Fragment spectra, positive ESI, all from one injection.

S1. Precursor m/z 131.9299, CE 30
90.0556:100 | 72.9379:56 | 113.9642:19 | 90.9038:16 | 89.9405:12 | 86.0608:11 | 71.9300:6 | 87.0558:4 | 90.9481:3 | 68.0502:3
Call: Not annotated. The spectrum may be mixed. Elutes at 1.2 min.

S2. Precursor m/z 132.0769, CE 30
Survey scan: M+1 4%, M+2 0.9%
90.0556:100 [C3H8NO2+ (loss of CH2N2)] | 72.9379:62 | 132.0769:33 [C4H10N3O2+ (precursor)] | 113.9641:22 | 90.9040:16 | 86.0607:8 | 87.0561:5 [C3H7N2O+ (loss of CH3NO)]
Call: Likely Creatine, CN(CC(=O)O)C(=N)N (C4H9N3O2, [M+H]+). Class: Carboxylic acids and derivatives. (p = 0.86). Elutes at 1.2 min.
Structure candidates for C4H9N3O2 [M+H]+, most likely first: 0.86 Creatine, CN(CC(=O)O)C(=N)N | 0.14 other

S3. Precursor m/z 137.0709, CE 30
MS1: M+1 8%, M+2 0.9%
137.0711:100 [C7H9N2O+ (precursor)] | 94.0658:15 [C6H8N+ (loss of HNCO)] | 110.0606:2 [C6H8NO+ (loss of HCN)] | 92.0502:2 [C6H6N+ (loss of CH3NO)] | 95.0863:1 | 110.0351:1 | 93.0707:1 | 109.0654:1 | 91.0551:1 | 96.0451:1 | 81.0712:1
Call: Likely 1-Methylnicotinamide, C[n+]1cccc(C(N)=O)c1 (C7H9N2O, [M]+). Class: Pyridines and derivatives. (p = 0.85). Elutes at 1.1 min.
Structure candidates for C7H9N2O [M]+, most likely first: 0.85 1-Methylnicotinamide, C[n+]1cccc(C(N)=O)c1 | 0.15 other

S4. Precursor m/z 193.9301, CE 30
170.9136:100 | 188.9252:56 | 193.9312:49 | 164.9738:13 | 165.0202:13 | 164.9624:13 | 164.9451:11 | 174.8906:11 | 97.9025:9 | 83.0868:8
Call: Reads as inorganic or metal-containing ion. A better scan would help confirm this. (p = 0.78). Elutes at 1.2 min.

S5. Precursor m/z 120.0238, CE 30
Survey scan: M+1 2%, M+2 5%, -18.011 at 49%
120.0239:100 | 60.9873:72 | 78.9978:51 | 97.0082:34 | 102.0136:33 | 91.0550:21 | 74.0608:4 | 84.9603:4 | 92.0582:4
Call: Precursor loses H2O to 102.0136. Elutes at 1.2 min.

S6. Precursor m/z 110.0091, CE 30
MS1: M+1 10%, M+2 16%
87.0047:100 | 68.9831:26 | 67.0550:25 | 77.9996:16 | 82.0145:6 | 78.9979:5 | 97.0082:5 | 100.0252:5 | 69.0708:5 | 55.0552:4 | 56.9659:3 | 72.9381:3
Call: Likely magnesium adduct ion: MgC3H4NO2+. (p = 0.77). Elutes at 1.2 min.

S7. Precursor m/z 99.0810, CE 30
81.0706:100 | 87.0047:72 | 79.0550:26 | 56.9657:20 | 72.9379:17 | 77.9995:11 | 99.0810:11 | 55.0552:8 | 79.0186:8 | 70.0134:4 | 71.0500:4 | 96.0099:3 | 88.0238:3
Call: The ion is C6H11O+. The spectrum may be mixed. Elutes at 1.2 min.

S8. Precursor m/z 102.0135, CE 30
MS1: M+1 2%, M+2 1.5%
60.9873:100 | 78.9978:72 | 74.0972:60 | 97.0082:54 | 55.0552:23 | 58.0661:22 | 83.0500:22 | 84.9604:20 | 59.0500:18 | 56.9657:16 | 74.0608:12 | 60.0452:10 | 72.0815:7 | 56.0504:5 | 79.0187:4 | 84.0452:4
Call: No annotation. Elutes at 1.2 min.

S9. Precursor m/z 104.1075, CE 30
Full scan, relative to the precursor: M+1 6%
104.1075:100 [C5H14NO+ (precursor)] | 60.0817:28 [C3H10N+ protonated trimethylamine] | 58.0660:2 [C3H8N+ dimethyliminium]
Call: Likely Choline, C[N+](C)(C)CCO (C5H14NO, [M]+). Class: Organonitrogen compounds. A better scan would help confirm this. (p = 0.87). Elutes at 1.2 min.
Structure candidates for C5H14NO [M]+, most likely first: 0.87 Choline, C[N+](C)(C)CCO | 0.13 other

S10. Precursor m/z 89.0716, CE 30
72.0452:100 [C3H6NO+ (loss of NH3)] | 89.0716:7 [C3H9N2O+ (precursor)] | 72.9378:4 | 61.0293:3
Call: Ion C3H9N2O+, likely [M+H]+ of C3H8N2O; structure open. (p = 0.79) The spectrum may be mixed. Elutes at 1.2 min.
Structure candidates for C3H8N2O [M+H]+, most likely first: 0.07 1,1-Dimethylurea, CN(C)C(N)=O | 0.07 beta-alaninamide, NCCC(N)=O | 0.86 other

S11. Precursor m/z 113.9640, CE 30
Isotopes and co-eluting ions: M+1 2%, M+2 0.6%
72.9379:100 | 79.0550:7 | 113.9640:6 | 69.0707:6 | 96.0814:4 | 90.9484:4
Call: Unknown. Elutes at 1.2 min.

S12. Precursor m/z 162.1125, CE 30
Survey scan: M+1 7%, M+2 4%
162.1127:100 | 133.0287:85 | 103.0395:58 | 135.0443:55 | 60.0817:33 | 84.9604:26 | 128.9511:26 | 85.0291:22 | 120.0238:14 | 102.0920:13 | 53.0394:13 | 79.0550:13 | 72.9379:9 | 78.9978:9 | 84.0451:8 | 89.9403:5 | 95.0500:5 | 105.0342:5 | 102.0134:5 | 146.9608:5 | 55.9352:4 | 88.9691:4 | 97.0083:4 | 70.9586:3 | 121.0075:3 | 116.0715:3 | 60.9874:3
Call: The ion is C7H16NO3+. Elutes at 1.2 min.

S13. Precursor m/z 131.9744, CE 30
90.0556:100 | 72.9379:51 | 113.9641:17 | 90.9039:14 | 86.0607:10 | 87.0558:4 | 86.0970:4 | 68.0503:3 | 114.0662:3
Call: Likely iron adduct ion: FeC2H6NO2+. (p = 0.97) The spectrum may be mixed. Elutes at 1.2 min.

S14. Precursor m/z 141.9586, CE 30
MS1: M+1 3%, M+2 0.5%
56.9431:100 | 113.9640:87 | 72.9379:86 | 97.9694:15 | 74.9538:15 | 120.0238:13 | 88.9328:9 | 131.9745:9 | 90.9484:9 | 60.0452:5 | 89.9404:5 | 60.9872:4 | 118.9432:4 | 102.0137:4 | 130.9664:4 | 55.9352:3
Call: Reads as inorganic or metal-containing ion. (p = 0.80). Elutes at 1.1 min.

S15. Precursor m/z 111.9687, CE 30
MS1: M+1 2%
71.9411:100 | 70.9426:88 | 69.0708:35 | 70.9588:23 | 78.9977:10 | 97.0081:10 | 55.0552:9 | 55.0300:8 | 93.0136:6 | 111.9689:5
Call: Not annotated. Elutes at 1.2 min.

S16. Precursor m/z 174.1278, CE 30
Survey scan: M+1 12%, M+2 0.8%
174.1280:100 [C12H16N+ (precursor)] | 132.0809:40 [C9H10N+ (loss of C3H6)] | 118.0656:12 [C8H8N+ (loss of C4H8)] | 159.1043:11 [C11H13N+•] | 92.9007:8 | 133.9269:8 | 145.0887:7 [C10H11N+•] | 144.0808:6 [C10H10N+ (loss of C2H6)] | 70.0659:5 [C4H8N+] | 132.9582:5 | 133.0081:5 | 72.9379:5 | 158.0966:2 [C11H12N+ (loss of CH4)] | 89.9407:2 | 130.0654:2 [C9H8N+ (loss of C3H8)] | 120.0236:2 | 146.0973:2 [C10H12N+ (loss of C2H4)] | 84.9605:2 | 106.0661:2 [C7H8N+ (loss of C5H8)] | 91.0547:2 | 151.9373:1 | 150.9693:1 | 164.9819:1 | 157.0891:1 | 148.9765:1
Call: Likely 2,2,4-Trimethyl-1,2-dihydroquinoline, CC1=CC(C)(C)Nc2ccccc21 (C12H15N, [M+H]+). Class: Quinolines and derivatives. (p = 0.84). Elutes at 1.2 min.
Structure candidates for C12H15N [M+H]+, most likely first: 0.84 2,2,4-Trimethyl-1,2-dihydroquinoline, CC1=CC(C)(C)Nc2ccccc21 | 0.16 other

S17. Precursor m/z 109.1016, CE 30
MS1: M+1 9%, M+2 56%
67.0551:100 [C5H7+ (loss of C3H6)] | 87.0048:80 | 109.1016:65 [C8H13+ (precursor)] | 81.0706:44 [C6H9+ (loss of C2H4)] | 72.9380:31 | 68.9829:30 | 86.9935:11 | 79.0549:11 [C6H7+ (loss of C2H6)] | 77.9995:9 | 100.0245:7 | 82.0147:7 | 90.9044:5 | 66.0280:4 | 56.9654:4 | 81.0345:4 | 74.9980:4 | 55.0554:4 | 54.0445:4 | 56.0144:3
Call: Best ion formula, uncertain: C8H13+. A better scan would help confirm this. (p = 0.86). Elutes at 1.2 min.

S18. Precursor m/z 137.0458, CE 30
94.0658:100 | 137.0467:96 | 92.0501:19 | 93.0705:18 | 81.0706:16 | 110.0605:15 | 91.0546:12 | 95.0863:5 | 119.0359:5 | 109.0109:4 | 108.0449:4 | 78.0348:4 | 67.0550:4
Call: Ion C5H5N4O+, likely [M+H]+ of C5H4N4O; structure open. The spectrum may be mixed. Elutes at 1.2 min.

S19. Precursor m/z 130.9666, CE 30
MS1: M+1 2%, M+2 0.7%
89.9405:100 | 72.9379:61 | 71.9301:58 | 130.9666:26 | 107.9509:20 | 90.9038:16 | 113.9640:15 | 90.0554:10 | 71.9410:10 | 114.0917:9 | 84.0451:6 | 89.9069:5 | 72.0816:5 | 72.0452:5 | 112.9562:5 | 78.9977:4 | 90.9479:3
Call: Reads as inorganic or metal-containing ion. (p = 0.80). Elutes at 1.2 min.

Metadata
Species: Homo sapiens
Mass spectrometer: Thermo Q Exactive Orbitrap
Material: cultured cells
Strain: T24 bladder cancer cell line
Method: positive mode, reversed phase
Treatment: normoxia (control)
Time: 24 h
This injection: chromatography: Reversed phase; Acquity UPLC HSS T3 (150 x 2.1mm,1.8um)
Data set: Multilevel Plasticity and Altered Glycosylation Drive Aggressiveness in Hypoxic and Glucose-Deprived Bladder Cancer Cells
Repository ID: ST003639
